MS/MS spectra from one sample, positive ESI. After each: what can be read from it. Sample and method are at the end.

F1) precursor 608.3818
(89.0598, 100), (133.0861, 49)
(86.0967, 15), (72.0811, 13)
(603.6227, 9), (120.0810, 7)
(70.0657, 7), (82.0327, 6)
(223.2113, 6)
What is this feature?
Likely HO-PEG13-OH, OCCOCCOCCOCCOCCOCCOCCOCCOCCOCCOCCOCCOCCO (C26H54O14, [M+NH4]+). (p = 0.83). Observed at 3.0 min.
Peaks:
89.0598 C4H9O2+ from *CCOCCO
133.0861 C6H13O3+ from *CCOCCOCCO
Structure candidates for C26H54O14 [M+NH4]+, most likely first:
HO-PEG13-OH, OCCOCCOCCOCCOCCOCCOCCOCCOCCOCCOCCOCCOCCO: 0.83
something else: 0.17

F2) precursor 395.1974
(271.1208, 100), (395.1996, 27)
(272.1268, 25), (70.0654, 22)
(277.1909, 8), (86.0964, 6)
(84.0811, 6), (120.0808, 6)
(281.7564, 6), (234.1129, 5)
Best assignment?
By mass alone: 120.0808 C8H10N+, 86.0964 C5H12N+, 84.0811 C5H10N+, 70.0654 C4H8N+. Observed at 3.2 min.

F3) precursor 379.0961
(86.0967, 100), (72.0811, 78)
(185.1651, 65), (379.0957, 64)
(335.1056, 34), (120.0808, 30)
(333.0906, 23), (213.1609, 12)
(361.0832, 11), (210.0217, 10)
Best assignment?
Losses from the precursor: CH2O2 to 333.0906. By mass alone: 120.0808 C8H10N+, 86.0967 C5H12N+, 72.0811 C4H10N+. Observed at 3.1 min.

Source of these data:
Sample origin: Homo sapiens
Acquired on: Q Exactive
Preparation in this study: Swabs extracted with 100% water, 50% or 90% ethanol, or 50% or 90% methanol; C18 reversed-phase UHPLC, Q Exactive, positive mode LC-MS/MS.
Sample metadata: method: C18 RP-UHPLC Q Exactive positive; material: feces
Dataset: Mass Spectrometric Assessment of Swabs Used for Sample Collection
Tags: Swab, metabolomics, GNPS, feces
Repository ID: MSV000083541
